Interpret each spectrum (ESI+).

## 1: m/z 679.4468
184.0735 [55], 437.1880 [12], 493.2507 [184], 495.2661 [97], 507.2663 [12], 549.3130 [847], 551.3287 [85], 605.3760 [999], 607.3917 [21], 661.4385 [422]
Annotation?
Precursor loses H2O to 661.4385. Formula candidates: C42H64O5P+ (score 0.42, explains 100%); C32H63N4O11+ (score 0.17, explains 100%). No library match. RT 51.1 min.

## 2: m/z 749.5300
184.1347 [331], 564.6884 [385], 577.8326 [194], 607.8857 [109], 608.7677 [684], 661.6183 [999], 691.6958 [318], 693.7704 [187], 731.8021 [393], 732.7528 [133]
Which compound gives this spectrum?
Tentative composition C40H78O10P+. This ion alone may not settle the call. Some main peaks are unassigned, so the spectrum may be mixed. RT 51.1 min.

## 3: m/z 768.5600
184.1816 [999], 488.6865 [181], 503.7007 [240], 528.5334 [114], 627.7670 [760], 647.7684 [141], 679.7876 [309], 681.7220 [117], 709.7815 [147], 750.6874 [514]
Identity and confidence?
Tentative composition C40H81NO10P+. The selected precursor is its M+2 isotope peak. RT 51.1 min.

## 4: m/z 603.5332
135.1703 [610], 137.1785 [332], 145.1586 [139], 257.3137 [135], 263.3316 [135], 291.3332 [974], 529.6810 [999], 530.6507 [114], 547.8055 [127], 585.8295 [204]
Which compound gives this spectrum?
Composition C39H71O4+; not identified further. A better scan would help confirm this. RT 51.1 min.

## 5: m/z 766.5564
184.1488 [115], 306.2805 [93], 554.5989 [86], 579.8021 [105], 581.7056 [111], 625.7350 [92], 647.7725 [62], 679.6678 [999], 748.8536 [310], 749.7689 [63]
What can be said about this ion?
Tentative composition C40H81NO10P+. A better scan would help confirm this. Some main peaks are unassigned, so the spectrum may be mixed. RT 51.1 min.

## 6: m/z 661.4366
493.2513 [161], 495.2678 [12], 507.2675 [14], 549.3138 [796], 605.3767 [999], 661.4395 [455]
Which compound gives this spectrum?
Precursor loses C4H8 to 605.3767. Formula candidates: C42H62O4P+ (score 0.59, explains 100%). If right, neutral C42H61O4P, [M+H]+. Under C42H62O4P+: assigned ions: 605.3767 C38H54O4P+, 549.3138 C34H46O4P+, 493.2513 C30H38O4P+. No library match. RT 51.2 min.

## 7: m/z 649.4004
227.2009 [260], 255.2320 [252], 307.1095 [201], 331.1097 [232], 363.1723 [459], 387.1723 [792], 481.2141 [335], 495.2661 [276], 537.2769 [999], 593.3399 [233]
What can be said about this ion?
Precursor loses C4H8 to 593.3399. Formula candidates: C40H58O5P+ (score 0.13, explains 93%). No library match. RT 51.3 min.

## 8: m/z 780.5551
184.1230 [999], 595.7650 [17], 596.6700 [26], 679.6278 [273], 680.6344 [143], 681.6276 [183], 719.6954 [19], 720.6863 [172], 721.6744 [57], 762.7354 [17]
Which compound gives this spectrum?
Tentative composition C44H79NO8P+. A better scan would help confirm this. RT 51.3 min.

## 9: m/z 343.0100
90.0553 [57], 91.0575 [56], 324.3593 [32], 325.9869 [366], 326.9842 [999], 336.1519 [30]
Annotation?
Likely inorganic or metal-containing ion. RT 51.3 min.

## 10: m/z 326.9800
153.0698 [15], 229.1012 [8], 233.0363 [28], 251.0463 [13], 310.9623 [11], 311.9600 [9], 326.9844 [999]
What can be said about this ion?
Likely inorganic or metal-containing ion. A better scan would help confirm this. RT 51.3 min.

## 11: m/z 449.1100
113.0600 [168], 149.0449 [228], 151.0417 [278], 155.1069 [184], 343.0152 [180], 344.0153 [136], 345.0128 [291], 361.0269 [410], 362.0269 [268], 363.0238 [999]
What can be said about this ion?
Low-mass fragments fit 155.1069 C9H15O2+, 113.0600 C6H9O2+. No formula scored well. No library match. RT 51.3 min.

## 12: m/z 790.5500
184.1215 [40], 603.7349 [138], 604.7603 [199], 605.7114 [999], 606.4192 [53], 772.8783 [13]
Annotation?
Tentative composition C42H79NO10P+. The selected precursor is its M+2 isotope peak. RT 51.4 min.

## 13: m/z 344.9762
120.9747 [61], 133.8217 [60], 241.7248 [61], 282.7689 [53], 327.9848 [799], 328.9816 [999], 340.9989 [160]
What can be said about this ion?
Likely inorganic or metal-containing ion. A better scan would help confirm this. RT 51.4 min.

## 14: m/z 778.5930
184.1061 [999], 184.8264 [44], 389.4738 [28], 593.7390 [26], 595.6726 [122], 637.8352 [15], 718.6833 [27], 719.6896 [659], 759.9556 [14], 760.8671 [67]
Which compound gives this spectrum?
Tentative composition C42H85NO9P+. A better scan would help confirm this. Some main peaks are unassigned, so the spectrum may be mixed. RT 51.6 min.

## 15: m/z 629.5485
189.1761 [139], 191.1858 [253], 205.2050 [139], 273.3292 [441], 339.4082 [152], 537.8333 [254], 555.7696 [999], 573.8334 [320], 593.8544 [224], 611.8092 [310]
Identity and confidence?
Composition C41H73O4+; not identified further. A better scan would help confirm this. RT 51.7 min.

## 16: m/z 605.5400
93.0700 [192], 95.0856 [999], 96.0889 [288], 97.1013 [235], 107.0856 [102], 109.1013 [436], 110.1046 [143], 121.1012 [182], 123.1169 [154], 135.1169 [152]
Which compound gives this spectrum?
Low-mass fragments fit 135.1169 C10H15+, 123.1169 C9H15+, 121.1012 C9H13+, 109.1013 C8H13+, 107.0856 C8H11+, 97.1013 C7H13+, 95.0856 C7H11+, 93.0700 C7H9+. Formula candidates: C41H69N2O+ (score 0.19, explains 78%). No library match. RT 51.7 min.

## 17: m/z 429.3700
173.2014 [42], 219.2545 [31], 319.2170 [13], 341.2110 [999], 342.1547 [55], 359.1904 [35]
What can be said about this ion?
Likely siloxane background ion. A better scan would help confirm this. RT 51.9 min.

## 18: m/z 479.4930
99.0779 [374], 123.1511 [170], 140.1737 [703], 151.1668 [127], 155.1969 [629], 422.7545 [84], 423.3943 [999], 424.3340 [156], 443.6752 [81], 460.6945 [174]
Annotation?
Composition C31H63N2O+; not identified further. A better scan would help confirm this. Some main peaks are unassigned, so the spectrum may be mixed. RT 51.9 min.

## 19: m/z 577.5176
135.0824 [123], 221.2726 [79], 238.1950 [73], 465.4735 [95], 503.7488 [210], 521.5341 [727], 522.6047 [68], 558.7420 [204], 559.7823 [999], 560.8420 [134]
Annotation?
Likely inorganic or metal-containing ion. RT 52.0 min.

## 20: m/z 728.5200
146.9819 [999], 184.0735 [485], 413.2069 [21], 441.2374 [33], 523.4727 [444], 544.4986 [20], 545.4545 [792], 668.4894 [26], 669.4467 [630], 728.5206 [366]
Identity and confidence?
Ion C38H76NNaO8P+, likely [M+Na]+ of C38H76NO8P; structure open. RT 52.0 min.
Peak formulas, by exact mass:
728.5206 precursor
669.4467 C35H67NaO8P+ (loss of C3H9N)
146.9819 C2H5NaO4P+

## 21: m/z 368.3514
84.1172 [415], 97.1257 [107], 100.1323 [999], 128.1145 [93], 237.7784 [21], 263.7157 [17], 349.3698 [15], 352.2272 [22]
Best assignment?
Tentative composition C23H46NO2+. Some main peaks are unassigned, so the spectrum may be mixed. RT 52.1 min.

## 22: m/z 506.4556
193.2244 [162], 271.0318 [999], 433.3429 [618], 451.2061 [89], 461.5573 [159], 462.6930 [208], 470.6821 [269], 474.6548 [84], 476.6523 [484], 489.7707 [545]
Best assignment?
Composition C32H60NO3+; not identified further. A better scan would help confirm this. RT 52.1 min.

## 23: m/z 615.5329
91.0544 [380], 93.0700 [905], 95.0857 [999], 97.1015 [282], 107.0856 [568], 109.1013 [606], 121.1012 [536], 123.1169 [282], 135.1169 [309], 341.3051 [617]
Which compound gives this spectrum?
Tentative composition C40H71O4+. RT 52.1 min.
Peak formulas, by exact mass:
341.3051 C21H41O3+
135.1169 C10H15+
123.1169 C9H15+
121.1012 C9H13+
109.1013 C8H13+
107.0856 C8H11+
97.1015 C7H13+
95.0857 C7H11+
93.0700 C7H9+
91.0544 C7H7+

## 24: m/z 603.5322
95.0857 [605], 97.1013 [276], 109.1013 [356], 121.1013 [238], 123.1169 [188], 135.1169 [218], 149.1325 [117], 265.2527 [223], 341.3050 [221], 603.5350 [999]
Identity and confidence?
Ion C39H71O4+, likely [M+H-H2O]+ of C39H72O5; structure open. Class: Glycerolipids. RT 52.2 min.
Peak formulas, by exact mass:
603.5350 precursor
341.3050 C21H41O3+
265.2527 C18H33O+
149.1325 C11H17+
135.1169 C10H15+
123.1169 C9H15+
121.1013 C9H13+
109.1013 C8H13+
97.1013 C7H13+
95.0857 C7H11+

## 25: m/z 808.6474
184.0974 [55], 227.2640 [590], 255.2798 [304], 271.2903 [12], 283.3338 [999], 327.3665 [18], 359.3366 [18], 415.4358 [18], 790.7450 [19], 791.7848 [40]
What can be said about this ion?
Composition C44H90NO11+; not identified further. A better scan would help confirm this. RT 52.2 min.

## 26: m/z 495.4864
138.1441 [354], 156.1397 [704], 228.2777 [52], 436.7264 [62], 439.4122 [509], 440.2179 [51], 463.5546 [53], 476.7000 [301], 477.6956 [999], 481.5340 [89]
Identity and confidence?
Composition C31H63N2O2+; not identified further. A better scan would help confirm this. Some main peaks are unassigned, so the spectrum may be mixed. RT 52.2 min.

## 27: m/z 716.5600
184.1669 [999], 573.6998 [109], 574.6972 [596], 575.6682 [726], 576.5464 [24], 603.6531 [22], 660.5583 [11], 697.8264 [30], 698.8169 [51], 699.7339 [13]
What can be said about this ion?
Tentative composition C40H79NO7P+. A better scan would help confirm this. Some main peaks are unassigned, so the spectrum may be mixed. RT 52.3 min.

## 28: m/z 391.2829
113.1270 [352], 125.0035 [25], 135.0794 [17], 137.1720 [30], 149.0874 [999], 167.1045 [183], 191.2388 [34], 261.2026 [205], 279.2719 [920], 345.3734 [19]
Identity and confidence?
Tentative composition C24H39O4+. A better scan would help confirm this. Some main peaks are unassigned, so the spectrum may be mixed. RT 52.3 min.

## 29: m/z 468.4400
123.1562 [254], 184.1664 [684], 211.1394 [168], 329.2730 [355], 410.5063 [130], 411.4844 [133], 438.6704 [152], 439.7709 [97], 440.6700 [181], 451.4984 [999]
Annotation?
Composition C29H58NO3+; not identified further. A better scan would help confirm this. Some main peaks are unassigned, so the spectrum may be mixed. RT 52.3 min.

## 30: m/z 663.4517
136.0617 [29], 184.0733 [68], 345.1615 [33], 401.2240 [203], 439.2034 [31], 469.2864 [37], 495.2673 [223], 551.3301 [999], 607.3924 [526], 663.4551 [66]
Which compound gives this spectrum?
Likely Tris(2,4-di-tert-butylphenyl)phosphate, CC(C)(C)c1ccc(OP(=O)(Oc2ccc(C(C)(C)C)cc2C(C)(C)C)Oc2ccc(C(C)(C)C)cc2C(C)(C)C)c(C(C)(C)C)c1 or a close isomer (C42H63O4P, [M+H]+). RT 52.3 min.
Peak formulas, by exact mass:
663.4551 precursor
607.3924 C38H56O4P+ (loss of C4H8)
551.3301 C34H48O4P+ (loss of C8H16)
495.2673 C30H40O4P+ (loss of C12H24)
401.2240 C24H34O3P+
Candidates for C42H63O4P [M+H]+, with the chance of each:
Tris(2,4-di-tert-butylphenyl)phosphate, CC(C)(C)c1ccc(OP(=O)(Oc2ccc(C(C)(C)C)cc2C(C)(C)C)Oc2ccc(C(C)(C)C)cc2C(C)(C)C)c(C(C)(C)C)c1, p=0.37
none of these, p=0.63

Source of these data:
Organism: Homo sapiens
Acquired on: LTQ Orbitrap Velos
Run details: material: primary human airway epithelial cells; treatment: icMERS-CoV infection; method: lipidomics LC-MS/MS positive mode, HSS T3 column, LTQ Orbitrap Velos; time: 12 h
Study: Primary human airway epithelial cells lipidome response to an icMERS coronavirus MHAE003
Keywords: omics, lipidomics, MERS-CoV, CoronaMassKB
